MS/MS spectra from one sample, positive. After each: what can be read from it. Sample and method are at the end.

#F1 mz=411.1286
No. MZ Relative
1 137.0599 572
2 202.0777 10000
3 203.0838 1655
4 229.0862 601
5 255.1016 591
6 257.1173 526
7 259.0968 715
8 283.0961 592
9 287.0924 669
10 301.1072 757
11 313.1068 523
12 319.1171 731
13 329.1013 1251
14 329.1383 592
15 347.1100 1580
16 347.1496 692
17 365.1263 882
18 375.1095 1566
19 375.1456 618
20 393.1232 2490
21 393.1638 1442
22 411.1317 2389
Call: Tentative composition C19H23O10+. A better scan would help confirm this. Eluted at 195 s.
Peaks:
  137.0599 C8H9O2+
  229.0862 C14H13O3+
  255.1016 C16H15O3+
  257.1173 C16H17O3+
  259.0968 C15H15O4+
  283.0961 C17H15O4+
  301.1072 C17H17O5+
  313.1068 C18H17O5+ (CH6O5 lost)
  319.1171 C17H19O6+ (C2H4O4 lost)
  329.1013 C18H17O6+ (CH6O4 lost)
  411.1317 precursor

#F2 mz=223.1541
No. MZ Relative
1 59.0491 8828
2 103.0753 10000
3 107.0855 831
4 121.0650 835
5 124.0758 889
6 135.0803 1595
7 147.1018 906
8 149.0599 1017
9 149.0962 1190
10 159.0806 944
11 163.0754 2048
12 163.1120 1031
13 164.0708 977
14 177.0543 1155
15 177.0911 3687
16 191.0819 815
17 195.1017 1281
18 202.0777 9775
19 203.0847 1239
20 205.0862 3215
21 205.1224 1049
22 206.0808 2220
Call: By mass alone: 147.1018 C7H15O3+, 124.0758 C7H10NO+, 103.0753 C5H11O2+, 59.0491 C3H7O+. No confident formula. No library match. Eluted at 206 s.

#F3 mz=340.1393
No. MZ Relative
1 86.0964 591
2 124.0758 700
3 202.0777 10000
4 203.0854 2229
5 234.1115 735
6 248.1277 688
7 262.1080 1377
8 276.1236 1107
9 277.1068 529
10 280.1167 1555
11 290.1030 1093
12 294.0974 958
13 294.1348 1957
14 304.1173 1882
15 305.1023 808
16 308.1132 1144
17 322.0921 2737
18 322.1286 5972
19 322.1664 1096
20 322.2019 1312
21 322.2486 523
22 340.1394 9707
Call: Tentative composition C16H22NO7+. Eluted at 208 s.

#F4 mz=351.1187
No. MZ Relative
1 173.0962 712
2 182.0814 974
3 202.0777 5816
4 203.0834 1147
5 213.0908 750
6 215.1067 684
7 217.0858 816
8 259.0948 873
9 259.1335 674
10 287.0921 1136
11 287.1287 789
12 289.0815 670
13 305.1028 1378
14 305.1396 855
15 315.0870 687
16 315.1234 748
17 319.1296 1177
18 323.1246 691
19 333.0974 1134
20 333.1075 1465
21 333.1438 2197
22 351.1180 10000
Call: Neutral losses: H2O to 333.1075, CO to 323.1246. No confident formula. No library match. Eluted at 198 s.

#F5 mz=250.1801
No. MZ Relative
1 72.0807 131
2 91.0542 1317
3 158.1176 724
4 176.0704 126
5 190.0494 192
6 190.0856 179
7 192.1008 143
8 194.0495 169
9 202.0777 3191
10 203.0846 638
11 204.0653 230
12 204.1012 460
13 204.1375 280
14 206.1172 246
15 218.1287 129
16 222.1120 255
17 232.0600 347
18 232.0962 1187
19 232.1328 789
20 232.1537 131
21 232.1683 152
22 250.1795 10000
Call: Tentative composition C15H24NO2+. Another ion of the same compound would help confirm this. Eluted at 200 s.

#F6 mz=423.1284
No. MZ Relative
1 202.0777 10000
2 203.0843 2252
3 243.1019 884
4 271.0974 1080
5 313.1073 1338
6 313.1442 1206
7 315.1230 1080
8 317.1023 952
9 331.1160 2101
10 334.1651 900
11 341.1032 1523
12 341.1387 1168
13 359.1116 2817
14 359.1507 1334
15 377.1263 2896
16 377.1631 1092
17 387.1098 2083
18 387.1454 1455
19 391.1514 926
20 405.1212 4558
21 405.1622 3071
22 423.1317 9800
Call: Neutral losses: CH2O2 + H2O to 359.1116. No confident formula. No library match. Eluted at 208 s.

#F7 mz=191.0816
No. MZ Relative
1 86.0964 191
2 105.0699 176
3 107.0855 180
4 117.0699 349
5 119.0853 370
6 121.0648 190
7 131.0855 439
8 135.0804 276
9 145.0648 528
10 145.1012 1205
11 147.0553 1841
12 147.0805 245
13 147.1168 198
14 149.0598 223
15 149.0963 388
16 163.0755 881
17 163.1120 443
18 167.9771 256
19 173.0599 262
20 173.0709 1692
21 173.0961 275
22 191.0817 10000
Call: Likely formula C10H10N2O2 ([M+H]+, ion C10H11N2O2+). Eluted at 199 s.

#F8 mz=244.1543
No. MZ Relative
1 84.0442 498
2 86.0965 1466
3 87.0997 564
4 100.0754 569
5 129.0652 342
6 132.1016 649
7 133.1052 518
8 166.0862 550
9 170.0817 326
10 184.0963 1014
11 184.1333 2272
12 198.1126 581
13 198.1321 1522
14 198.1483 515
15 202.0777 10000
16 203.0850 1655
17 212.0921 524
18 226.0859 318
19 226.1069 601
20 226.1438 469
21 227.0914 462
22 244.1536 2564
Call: Tentative composition C12H22NO4+. Another ion of the same compound would help confirm this. Eluted at 198 s.

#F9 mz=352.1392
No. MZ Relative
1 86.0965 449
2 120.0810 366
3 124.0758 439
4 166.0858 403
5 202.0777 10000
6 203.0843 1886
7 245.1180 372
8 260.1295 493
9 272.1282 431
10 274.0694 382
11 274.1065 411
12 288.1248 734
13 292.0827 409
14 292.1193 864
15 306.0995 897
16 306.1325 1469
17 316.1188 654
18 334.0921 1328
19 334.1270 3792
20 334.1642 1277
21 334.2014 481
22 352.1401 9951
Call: Tentative composition C17H22NO7+. Eluted at 195 s.
Peaks:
  86.0965 C5H12N+
  124.0758 C7H10NO+
  166.0858 C9H12NO2+
  272.1282 C16H18NO3+ (CH4O4 lost)
  274.1065 C15H16NO4+ (C2H6O3 lost)
  316.1188 C17H18NO5+ (2 H2O lost)
  352.1401 precursor

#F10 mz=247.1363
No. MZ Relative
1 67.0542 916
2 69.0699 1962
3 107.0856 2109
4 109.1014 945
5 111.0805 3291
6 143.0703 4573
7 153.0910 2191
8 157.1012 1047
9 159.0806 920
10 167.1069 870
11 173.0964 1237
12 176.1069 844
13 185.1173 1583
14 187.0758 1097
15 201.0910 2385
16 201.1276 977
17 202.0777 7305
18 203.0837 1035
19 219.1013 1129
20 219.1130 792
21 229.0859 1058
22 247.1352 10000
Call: By mass alone: 143.0703 C7H11O3+, 111.0805 C7H11O+, 109.1014 C8H13+, 69.0699 C5H9+, 67.0542 C5H7+. No confident formula. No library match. Eluted at 201 s.

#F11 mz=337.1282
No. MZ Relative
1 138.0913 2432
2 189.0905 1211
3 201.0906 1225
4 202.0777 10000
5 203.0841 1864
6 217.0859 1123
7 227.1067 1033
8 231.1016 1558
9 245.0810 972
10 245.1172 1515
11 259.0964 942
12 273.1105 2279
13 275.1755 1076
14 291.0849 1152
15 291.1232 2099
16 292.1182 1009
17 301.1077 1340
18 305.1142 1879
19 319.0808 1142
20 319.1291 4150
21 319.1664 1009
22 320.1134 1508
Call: Likely formula C17H20O7 ([M+H]+, ion C17H21O7+). Eluted at 202 s.
Peaks:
  189.0905 C12H13O2+
  201.0906 C13H13O2+
  217.0859 C13H13O3+
  227.1067 C15H15O2+
  231.1016 C14H15O3+
  245.0810 C14H13O4+ (C3H8O3 lost)
  245.1172 C15H17O3+ (C2H4O4 lost)
  259.0964 C15H15O4+ (C2H6O3 lost)
  291.1232 C16H19O5+ (CH2O2 lost)
  301.1077 C17H17O5+ (2 H2O lost)

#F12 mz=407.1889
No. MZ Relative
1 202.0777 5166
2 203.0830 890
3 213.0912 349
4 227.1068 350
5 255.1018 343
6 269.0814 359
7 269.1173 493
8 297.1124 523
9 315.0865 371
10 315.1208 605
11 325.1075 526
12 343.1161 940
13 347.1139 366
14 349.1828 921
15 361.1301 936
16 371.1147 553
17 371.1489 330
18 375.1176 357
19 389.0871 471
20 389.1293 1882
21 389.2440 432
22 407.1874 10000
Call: Probably not a sample metabolite as such: calcium adduct ion, CaC16H35N2O5S+. Eluted at 196 s.

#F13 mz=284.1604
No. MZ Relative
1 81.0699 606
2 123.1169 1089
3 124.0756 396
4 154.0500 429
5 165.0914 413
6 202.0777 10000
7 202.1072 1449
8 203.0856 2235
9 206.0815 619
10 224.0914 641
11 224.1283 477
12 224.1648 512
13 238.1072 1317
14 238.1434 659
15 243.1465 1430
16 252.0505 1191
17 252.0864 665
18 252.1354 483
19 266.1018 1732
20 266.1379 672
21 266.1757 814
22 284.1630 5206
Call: By mass alone: 123.1169 C9H15+, 81.0699 C6H9+. No confident formula. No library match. Eluted at 198 s.

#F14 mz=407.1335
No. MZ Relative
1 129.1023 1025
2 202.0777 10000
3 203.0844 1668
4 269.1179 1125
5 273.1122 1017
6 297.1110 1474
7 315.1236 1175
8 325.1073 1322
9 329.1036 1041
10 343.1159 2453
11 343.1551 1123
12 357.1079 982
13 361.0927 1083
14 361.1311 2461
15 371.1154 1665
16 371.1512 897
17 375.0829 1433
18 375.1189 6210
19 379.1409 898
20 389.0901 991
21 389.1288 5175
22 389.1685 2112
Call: Neutral losses: C2H6O to 361.0927. By mass alone: 129.1023 C6H13N2O+. No confident formula. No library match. Eluted at 207 s.

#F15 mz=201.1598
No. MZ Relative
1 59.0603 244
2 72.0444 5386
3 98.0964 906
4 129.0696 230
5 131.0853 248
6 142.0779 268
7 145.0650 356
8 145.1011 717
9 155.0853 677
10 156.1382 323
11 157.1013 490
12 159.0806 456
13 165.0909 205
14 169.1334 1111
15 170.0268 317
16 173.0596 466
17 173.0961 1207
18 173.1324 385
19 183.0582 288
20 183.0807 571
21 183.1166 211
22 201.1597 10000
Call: Tentative composition C10H21N2O2+. This spectrum alone may not be enough to confirm it. Eluted at 207 s.
Peaks:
  59.0603 C2H7N2+
  72.0444 C3H6NO+
  98.0964 C6H12N+
  156.1382 C9H18NO+ (CH3NO lost)
  169.1334 C9H17N2O+ (CH4O lost)
  201.1597 precursor

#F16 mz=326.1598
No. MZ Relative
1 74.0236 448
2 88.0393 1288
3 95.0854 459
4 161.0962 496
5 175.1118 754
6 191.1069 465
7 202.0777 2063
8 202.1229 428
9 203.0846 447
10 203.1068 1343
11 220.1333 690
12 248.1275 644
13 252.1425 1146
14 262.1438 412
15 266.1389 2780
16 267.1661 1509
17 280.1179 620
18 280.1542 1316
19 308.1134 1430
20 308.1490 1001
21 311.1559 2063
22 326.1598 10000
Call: Likely formula C16H23NO6 ([M+H]+, ion C16H24NO6+). Eluted at 195 s.
Peaks:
  74.0236 C2H4NO2+
  88.0393 C3H6NO2+
  95.0854 C7H11+
  161.0962 C11H13O+
  175.1118 C12H15O+
  191.1069 C12H15O2+
  202.1229 C13H16NO+
  203.1068 C13H15O2+
  220.1333 C13H18NO2+
  248.1275 C14H18NO3+ (C2H6O3 lost)
  262.1438 C15H20NO3+ (CH2O2 + H2O lost)
  266.1389 C14H20NO4+ (C2H4O2 lost)
  280.1179 C14H18NO5+ (C2H6O lost)
  280.1542 C15H22NO4+ (CH2O2 lost)
  308.1490 C16H22NO5+ (H2O lost)
  326.1598 precursor

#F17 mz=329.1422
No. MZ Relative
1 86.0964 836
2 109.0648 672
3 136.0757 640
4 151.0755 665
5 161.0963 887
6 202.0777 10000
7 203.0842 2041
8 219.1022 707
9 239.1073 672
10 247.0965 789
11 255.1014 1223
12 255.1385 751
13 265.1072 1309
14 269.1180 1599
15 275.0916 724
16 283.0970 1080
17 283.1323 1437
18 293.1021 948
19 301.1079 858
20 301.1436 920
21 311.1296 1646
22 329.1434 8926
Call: By mass alone: 151.0755 C9H11O2+, 136.0757 C8H10NO+, 109.0648 C7H9O+, 86.0964 C5H12N+. No confident formula. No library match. Eluted at 205 s.

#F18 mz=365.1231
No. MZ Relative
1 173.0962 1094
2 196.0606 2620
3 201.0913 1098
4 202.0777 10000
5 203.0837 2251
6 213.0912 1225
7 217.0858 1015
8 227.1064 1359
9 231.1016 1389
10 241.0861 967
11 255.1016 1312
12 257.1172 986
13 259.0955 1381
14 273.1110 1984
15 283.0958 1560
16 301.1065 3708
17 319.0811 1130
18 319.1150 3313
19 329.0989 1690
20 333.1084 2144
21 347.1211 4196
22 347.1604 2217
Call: Neutral losses: C2H6O to 319.0811, CH2O2 + H2O to 301.1065. No confident formula. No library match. Eluted at 197 s.

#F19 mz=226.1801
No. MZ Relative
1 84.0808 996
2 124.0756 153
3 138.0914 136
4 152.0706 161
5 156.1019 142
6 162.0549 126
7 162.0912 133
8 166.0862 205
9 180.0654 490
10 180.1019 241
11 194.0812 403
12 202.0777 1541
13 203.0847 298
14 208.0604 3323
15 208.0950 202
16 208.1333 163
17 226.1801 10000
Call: Tentative composition C13H24NO2+. This spectrum alone may not be enough to confirm it. Eluted at 206 s.

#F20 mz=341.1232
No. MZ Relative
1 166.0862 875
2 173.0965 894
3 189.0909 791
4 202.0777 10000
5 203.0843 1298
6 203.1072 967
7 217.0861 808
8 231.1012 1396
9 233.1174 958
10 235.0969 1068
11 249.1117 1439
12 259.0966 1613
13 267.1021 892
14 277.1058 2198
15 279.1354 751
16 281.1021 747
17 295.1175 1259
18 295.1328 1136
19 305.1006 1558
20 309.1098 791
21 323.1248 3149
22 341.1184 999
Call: Tentative composition C16H21O8+. Eluted at 207 s.

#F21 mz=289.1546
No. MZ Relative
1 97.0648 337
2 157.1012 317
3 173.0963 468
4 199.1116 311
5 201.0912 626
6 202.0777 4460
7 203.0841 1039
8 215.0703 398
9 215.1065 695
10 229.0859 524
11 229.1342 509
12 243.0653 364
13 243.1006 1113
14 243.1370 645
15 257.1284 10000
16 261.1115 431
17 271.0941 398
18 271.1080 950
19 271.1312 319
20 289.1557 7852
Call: Likely formula C16H20N2O3 ([M+H]+, ion C16H21N2O3+). Eluted at 202 s.
Peaks:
  173.0963 C12H13O+
  201.0912 C13H13O2+ (C3H8N2O lost)
  215.1065 C14H15O2+ (C2H6N2O lost)
  229.0859 C14H13O3+ (C2H8N2 lost)
  229.1342 C14H17N2O+ (C2H4O2 lost)
  243.1006 C15H15O3+ (CH6N2 lost)
  257.1284 C15H17N2O2+ (CH4O lost)
  289.1557 precursor

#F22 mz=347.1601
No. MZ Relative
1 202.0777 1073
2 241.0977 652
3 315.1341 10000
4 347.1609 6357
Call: [M+H]+ of C18H22N2O5; a weak lead is COc1cc(-c2nc3c(n2O)C(=O)CC(C)(C)C3)cc(OC)c1OC or something close to it. Eluted at 204 s.
Peaks:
  241.0977 C14H13N2O2+
  315.1341 C17H19N2O4+ (CH4O lost)
  347.1609 precursor

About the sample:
Listed for the study as a whole: Synechococcus, environmental samples
Mass spectrometer: Orbitrap Exploris 480
Preparation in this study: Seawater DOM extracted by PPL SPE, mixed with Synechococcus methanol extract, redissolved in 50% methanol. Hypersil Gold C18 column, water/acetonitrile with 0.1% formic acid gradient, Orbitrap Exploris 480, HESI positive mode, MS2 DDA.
Material: DOM extract with high algal extract (45 ug)
Method: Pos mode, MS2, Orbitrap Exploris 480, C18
Study: DOM Interlab Ring Trial LCMS - Lab 26
